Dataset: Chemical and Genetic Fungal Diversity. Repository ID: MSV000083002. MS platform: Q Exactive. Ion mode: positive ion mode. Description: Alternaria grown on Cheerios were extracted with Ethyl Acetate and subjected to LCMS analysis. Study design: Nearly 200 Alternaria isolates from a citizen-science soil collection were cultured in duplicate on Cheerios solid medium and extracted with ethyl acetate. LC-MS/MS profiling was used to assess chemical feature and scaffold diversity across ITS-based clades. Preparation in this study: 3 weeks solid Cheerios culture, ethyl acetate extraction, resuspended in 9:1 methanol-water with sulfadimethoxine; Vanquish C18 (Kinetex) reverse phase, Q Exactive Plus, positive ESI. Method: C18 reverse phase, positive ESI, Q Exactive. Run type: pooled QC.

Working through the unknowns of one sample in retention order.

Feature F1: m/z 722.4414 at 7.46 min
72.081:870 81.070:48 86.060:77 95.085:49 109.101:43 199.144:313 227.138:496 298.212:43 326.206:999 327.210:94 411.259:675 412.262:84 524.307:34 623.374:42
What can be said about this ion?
Best ion formula, uncertain: C35H60N7O9+.
Fragment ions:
  m/z 623.374 C30H51N6O8+
  m/z 326.206 C16H28N3O4+
  m/z 298.212 C15H28N3O3+
  m/z 227.138 C11H19N2O3+
  m/z 199.144 C10H19N2O2+
  m/z 109.101 C8H13+
  m/z 95.085 C7H11+
  m/z 86.060 C4H8NO+
  m/z 81.070 C6H9+
  m/z 72.081 C4H10N+

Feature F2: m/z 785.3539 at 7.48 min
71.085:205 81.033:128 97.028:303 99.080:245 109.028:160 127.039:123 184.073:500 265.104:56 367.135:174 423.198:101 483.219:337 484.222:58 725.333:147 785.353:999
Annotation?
Mass differences fit C2H4O2 to 725.333. By mass alone: 127.039 C6H7O3+, 109.028 C6H5O2+, 99.080 C6H11O+, 97.028 C5H5O2+, 81.033 C5H5O+, 71.085 C5H11+.

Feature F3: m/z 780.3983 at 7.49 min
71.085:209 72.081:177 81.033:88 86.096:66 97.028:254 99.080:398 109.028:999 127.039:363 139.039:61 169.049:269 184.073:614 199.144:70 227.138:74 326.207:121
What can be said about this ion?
By mass alone: 139.039 C7H7O3+, 127.039 C6H7O3+, 109.028 C6H5O2+, 99.080 C6H11O+, 97.028 C5H5O2+, 86.096 C5H12N+, 81.033 C5H5O+, 72.081 C4H10N+, 71.085 C5H11+.

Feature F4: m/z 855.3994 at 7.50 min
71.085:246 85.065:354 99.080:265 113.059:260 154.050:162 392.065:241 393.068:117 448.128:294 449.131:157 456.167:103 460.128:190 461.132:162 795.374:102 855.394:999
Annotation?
By mass alone: 154.050 C7H8NO3+, 113.059 C6H9O2+, 99.080 C6H11O+, 85.065 C5H9O+, 71.085 C5H11+.

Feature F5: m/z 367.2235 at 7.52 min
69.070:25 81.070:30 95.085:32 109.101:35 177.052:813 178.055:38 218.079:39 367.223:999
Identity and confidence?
Best ion formula, uncertain: C22H32NaO3+. Likely class: Prenol lipids.
Structure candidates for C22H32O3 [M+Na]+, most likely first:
  Tricycloalternarene 4a, COC1CCC(=O)C2=C1OC1(C)CC=C(C(C)CCC=C(C)C)C1C2, p=0.19
  Tricycloalternarene 4b, COC1CCC2=C(CC3C(C(C)CCC=C(C)C)=CCC3(C)O2)C1=O, p=0.16
  none of these, p=0.65
Fragment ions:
  m/z 367.223 C22H32NaO3+ (precursor)
  m/z 177.052 C8H10NaO3+
  m/z 109.101 C8H13+

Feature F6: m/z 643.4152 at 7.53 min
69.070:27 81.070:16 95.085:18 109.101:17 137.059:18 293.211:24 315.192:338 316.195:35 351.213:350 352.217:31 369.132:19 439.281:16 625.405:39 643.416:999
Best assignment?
Ion C36H60NaO8+, likely [M+Na]+ of C36H60O8; structure open.
Fragment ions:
  m/z 643.416 C36H60NaO8+ (precursor)
  m/z 625.405 C36H58NaO7+
  m/z 439.281 C26H40NaO4+
  m/z 351.213 C18H32NaO5+
  m/z 315.192 C18H28NaO3+
  m/z 293.211 C18H29O3+
  m/z 137.059 C8H9O2+
  m/z 109.101 C8H13+
  m/z 95.085 C7H11+
  m/z 81.070 C6H9+
  m/z 69.070 C5H9+

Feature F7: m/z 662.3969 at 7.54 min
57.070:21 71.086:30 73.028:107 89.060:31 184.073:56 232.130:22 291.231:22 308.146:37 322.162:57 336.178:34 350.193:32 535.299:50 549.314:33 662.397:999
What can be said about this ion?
Tentative formulas, best first: C33H57N3NaO9+ (100% of fragment height). By mass alone: 89.060 C4H9O2+, 73.028 C3H5O2+, 71.086 C5H11+, 57.070 C4H9+.

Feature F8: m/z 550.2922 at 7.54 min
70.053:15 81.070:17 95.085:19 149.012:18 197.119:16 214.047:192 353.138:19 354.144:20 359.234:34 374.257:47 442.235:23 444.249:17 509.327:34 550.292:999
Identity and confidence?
Best ion formula, uncertain: C34H41NNaO4+.
Fragment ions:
  m/z 550.292 C34H41NNaO4+ (precursor)
  m/z 444.249 C27H35NNaO3+
  m/z 442.235 C27H33NNaO3+
  m/z 374.257 C25H35NaO+•
  m/z 359.234 C24H32NaO+
  m/z 354.144 C22H21NNaO2+
  m/z 214.047 C10H9NNaO3+
  m/z 95.085 C7H11+
  m/z 81.070 C6H9+

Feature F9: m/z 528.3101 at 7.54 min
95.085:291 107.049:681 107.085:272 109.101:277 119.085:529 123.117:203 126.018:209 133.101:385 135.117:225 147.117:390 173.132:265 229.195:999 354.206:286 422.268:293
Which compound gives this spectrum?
Best ion formula, uncertain: C34H42NO4+.
Structure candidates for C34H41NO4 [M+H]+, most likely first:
  C=CC(C)=CC1(C)C=C(C)C2C3CC(C)CC(C)C3C3Oc4ccc(cc4)CC4C(=O)NC(=O)C4C(=O)C1C32, p=0.15
  C=CC(C)=CC1(C)C=C(C)C2C3CC(C)CC(C)C3C3Oc4ccc(cc4)CC4(O)C=C(C(=O)N4)C(=O)C1C32, p=0.10
  Phomapyrrolidone B, CC1=CC2(C)C(=C(C)C3C4CC(C)CC(C)C4C4Oc5ccc(cc5)CC5C(O)=NC(=O)C5C(=O)C2C43)C1C, p=0.08
  CC1=CC2(C)C(=C(C)C3C4CC(C)CC(C)C4C4Oc5ccc(cc5)CC5(O)C=C(C(=O)C2C43)C(O)=N5)C1C, p=0.03
  none of these, p=0.64
Fragment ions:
  m/z 422.268 C27H36NO3+
  m/z 354.206 C22H28NO3+
  m/z 229.195 C17H25+
  m/z 173.132 C13H17+
  m/z 147.117 C11H15+
  m/z 135.117 C10H15+
  m/z 133.101 C10H13+
  m/z 126.018 C5H4NO3+
  m/z 123.117 C9H15+
  m/z 119.085 C9H11+
  m/z 109.101 C8H13+
  m/z 107.085 C8H11+
  m/z 107.049 C7H7O+
  m/z 95.085 C7H11+

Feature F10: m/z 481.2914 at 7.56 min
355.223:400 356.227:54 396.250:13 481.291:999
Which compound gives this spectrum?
Ion C28H42NaO5+, likely [M+Na]+ of C28H42O5; structure open. Likely class: Prenol lipids.
Structure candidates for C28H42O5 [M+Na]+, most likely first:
  Chaxine B, CC(C)C(C)C=CC(C)C1CCC2C(=CC(=O)OC3(C)CCC(O)CC3=O)C(=O)CCC21C, p=0.30
  CC(C)C(C)C=CC(C)C1CCC2C(=CC(=O)OC3CCC(C)(O)C(=O)C3)C(=O)CCC21C, p=0.05
  none of these, p=0.65
Fragment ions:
  m/z 481.291 C28H42NaO5+ (precursor)
  m/z 355.223 C21H32NaO3+

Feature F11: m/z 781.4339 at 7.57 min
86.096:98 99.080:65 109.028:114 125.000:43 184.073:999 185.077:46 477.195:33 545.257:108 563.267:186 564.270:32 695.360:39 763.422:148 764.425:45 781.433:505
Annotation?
Mass differences fit H2O to 763.422. By mass alone: 109.028 C6H5O2+, 99.080 C6H11O+, 86.096 C5H12N+.

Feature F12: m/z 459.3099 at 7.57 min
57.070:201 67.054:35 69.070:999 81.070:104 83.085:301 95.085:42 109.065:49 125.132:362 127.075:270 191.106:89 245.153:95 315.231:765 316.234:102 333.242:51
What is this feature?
Tentatively Chaxine B, CC(C)C(C)C=CC(C)C1CCC2C(=CC(=O)OC3(C)CCC(O)CC3=O)C(=O)CCC21C or a related isomer (C28H42O5, [M+H]+). Likely class: Prenol lipids.
Structure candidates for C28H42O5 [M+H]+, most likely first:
  Chaxine B, CC(C)C(C)C=CC(C)C1CCC2C(=CC(=O)OC3(C)CCC(O)CC3=O)C(=O)CCC21C, p=0.38
  CC(C)C(C)C=CC(C)C1CCC2C(=CC(=O)OC3CCC(C)(O)C(=O)C3)C(=O)CCC21C, p=0.22
  none of these, p=0.40
Fragment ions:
  m/z 333.242 C21H33O3+
  m/z 315.231 C21H31O2+
  m/z 245.153 C16H21O2+
  m/z 191.106 C12H15O2+
  m/z 127.075 C7H11O2+
  m/z 125.132 C9H17+
  m/z 109.065 C7H9O+
  m/z 95.085 C7H11+
  m/z 83.085 C6H11+
  m/z 81.070 C6H9+
  m/z 69.070 C5H9+
  m/z 57.070 C4H9+

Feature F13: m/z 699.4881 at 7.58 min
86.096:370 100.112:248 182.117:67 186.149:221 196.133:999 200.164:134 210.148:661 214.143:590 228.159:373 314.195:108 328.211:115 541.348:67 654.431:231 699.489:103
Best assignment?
Best ion formula, uncertain: C36H67N4O9+.
Fragment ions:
  m/z 699.489 C36H67N4O9+ (precursor)
  m/z 654.431 C34H60N3O9+
  m/z 541.348 C28H49N2O8+
  m/z 328.211 C17H30NO5+
  m/z 314.195 C16H28NO5+
  m/z 228.159 C12H22NO3+
  m/z 214.143 C11H20NO3+
  m/z 210.148 C12H20NO2+
  m/z 200.164 C11H22NO2+
  m/z 196.133 C11H18NO2+
  m/z 186.149 C10H20NO2+
  m/z 182.117 C10H16NO2+
  m/z 100.112 C6H14N+
  m/z 86.096 C5H12N+

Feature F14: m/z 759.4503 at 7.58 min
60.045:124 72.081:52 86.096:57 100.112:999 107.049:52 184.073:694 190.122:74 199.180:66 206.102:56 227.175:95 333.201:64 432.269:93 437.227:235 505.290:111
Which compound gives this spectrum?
By mass alone: 107.049 C7H7O+, 100.112 C6H14N+, 86.096 C5H12N+, 72.081 C4H10N+, 60.045 C2H6NO+.

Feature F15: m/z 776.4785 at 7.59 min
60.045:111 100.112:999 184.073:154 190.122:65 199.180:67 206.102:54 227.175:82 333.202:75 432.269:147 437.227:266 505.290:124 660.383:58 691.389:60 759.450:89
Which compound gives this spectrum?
By mass alone: 100.112 C6H14N+, 60.045 C2H6NO+.

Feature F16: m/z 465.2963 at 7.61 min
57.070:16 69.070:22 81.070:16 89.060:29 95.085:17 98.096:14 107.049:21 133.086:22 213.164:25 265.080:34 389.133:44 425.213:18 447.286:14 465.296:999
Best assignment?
Ion C23H46O7P+, likely [M+H]+ of C23H45O7P; structure open. Likely class: Glycerophospholipids. This scan alone may not settle the call.
Structure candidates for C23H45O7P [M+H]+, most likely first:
  CCCCCCCCC=CCCCCCCCC(=O)OCC(O)COP(=O)(O)OCC, p=0.19
  CCCCCCCCC=CCCCCCCCC(=O)OCC(O)COP(=O)(OC)OC, p=0.04
  none of these, p=0.77
Fragment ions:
  m/z 465.296 C23H46O7P+ (precursor)
  m/z 447.286 C23H44O6P+
  m/z 213.164 C16H21+
  m/z 133.086 C6H13O3+
  m/z 107.049 C7H7O+
  m/z 95.085 C7H11+
  m/z 89.060 C4H9O2+
  m/z 81.070 C6H9+
  m/z 69.070 C5H9+
  m/z 57.070 C4H9+

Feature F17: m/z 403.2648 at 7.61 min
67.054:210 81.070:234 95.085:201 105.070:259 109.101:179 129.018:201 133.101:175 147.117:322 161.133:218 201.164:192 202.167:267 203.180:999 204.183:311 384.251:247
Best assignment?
By mass alone: 161.133 C12H17+, 147.117 C11H15+, 133.101 C10H13+, 129.018 C5H5O4+, 109.101 C8H13+, 105.070 C8H9+, 95.085 C7H11+, 81.070 C6H9+, 67.054 C5H7+.

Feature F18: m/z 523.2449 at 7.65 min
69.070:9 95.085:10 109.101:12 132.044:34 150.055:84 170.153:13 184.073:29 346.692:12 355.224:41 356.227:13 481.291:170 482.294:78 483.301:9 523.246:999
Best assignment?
Ion formula C29H40KO6+; adduct and structure open. Another ion of the same compound would help confirm this.

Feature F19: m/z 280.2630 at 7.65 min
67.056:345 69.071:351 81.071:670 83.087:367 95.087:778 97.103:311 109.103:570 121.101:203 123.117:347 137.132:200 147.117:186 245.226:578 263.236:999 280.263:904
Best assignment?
A weak lead: FA 18:2 amide, C18H33NO, [M+H]+.

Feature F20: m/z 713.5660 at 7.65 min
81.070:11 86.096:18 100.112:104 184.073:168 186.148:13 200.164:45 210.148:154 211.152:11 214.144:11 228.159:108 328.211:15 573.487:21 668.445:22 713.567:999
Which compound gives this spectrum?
By mass alone: 100.112 C6H14N+, 86.096 C5H12N+, 81.070 C6H9+.

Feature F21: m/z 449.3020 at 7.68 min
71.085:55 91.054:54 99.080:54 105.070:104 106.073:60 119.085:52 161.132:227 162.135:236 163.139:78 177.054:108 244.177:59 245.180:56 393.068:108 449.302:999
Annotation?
Ion formula C28H42NaO3+; adduct and structure open. Another ion of the same compound would help confirm this.

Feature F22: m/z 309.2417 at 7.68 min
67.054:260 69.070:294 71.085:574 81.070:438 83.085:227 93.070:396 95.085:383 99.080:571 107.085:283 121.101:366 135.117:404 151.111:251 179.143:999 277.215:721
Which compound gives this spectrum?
A weak lead: FA 18:3;O methyl ester, C19H32O3, [M+H]+.
Fragment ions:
  m/z 277.215 C18H29O2+
  m/z 179.143 C12H19O+
  m/z 151.111 C10H15O+
  m/z 135.117 C10H15+
  m/z 121.101 C9H13+
  m/z 107.085 C8H11+
  m/z 99.080 C6H11O+
  m/z 95.085 C7H11+
  m/z 93.070 C7H9+
  m/z 83.085 C6H11+
  m/z 81.070 C6H9+
  m/z 71.085 C5H11+
  m/z 69.070 C5H9+
  m/z 67.054 C5H7+

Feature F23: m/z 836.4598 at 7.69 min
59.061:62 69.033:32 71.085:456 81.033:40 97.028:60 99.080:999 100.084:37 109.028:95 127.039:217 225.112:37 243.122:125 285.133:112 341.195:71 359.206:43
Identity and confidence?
By mass alone: 127.039 C6H7O3+, 109.028 C6H5O2+, 99.080 C6H11O+, 97.028 C5H5O2+, 71.085 C5H11+, 59.061 C2H7N2+.

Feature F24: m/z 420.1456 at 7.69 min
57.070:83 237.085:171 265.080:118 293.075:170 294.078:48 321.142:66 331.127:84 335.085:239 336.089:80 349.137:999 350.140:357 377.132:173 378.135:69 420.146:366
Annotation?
By mass alone: 57.070 C4H9+.

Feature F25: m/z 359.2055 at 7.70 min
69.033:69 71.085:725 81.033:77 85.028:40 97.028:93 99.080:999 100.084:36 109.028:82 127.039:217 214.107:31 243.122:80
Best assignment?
Ion formula C18H31O7+; adduct and structure open. This scan alone may not settle the call.
Fragment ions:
  m/z 243.122 C12H19O5+
  m/z 127.039 C6H7O3+
  m/z 109.028 C6H5O2+
  m/z 99.080 C6H11O+
  m/z 97.028 C5H5O2+
  m/z 85.028 C4H5O2+
  m/z 81.033 C5H5O+
  m/z 71.085 C5H11+
  m/z 69.033 C4H5O+

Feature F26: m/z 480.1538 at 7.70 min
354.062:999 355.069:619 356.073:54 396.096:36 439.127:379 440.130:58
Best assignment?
Best ion formula, uncertain: C25H28ClNNaO5+. Another ion of the same compound would help confirm this.
Fragment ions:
  m/z 439.127 C23H25ClNaO5+
  m/z 355.069 C18H17ClNaO4+
  m/z 354.062 C18H16ClNaO4+•

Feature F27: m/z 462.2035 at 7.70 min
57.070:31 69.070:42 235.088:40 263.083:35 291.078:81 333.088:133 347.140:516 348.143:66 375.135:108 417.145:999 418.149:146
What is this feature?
Tentative formulas, best first: C24H33NO6P+ (88% of fragment height). Mass differences fit C2H7N to 417.145.

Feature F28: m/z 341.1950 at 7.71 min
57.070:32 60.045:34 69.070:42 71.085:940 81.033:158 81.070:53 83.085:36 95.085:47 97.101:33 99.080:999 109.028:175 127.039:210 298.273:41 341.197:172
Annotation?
Best ion formula, uncertain: C18H29O6+. Another ion of the same compound would help confirm this.
Fragment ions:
  m/z 341.197 C18H29O6+ (precursor)
  m/z 127.039 C6H7O3+
  m/z 109.028 C6H5O2+
  m/z 99.080 C6H11O+
  m/z 95.085 C7H11+
  m/z 81.070 C6H9+
  m/z 81.033 C5H5O+
  m/z 71.085 C5H11+
  m/z 69.070 C5H9+

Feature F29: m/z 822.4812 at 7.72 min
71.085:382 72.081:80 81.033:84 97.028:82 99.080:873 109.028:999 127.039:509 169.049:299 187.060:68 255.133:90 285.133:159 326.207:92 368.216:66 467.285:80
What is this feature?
By mass alone: 127.039 C6H7O3+, 109.028 C6H5O2+, 99.080 C6H11O+, 97.028 C5H5O2+, 81.033 C5H5O+, 72.081 C4H10N+, 71.085 C5H11+.
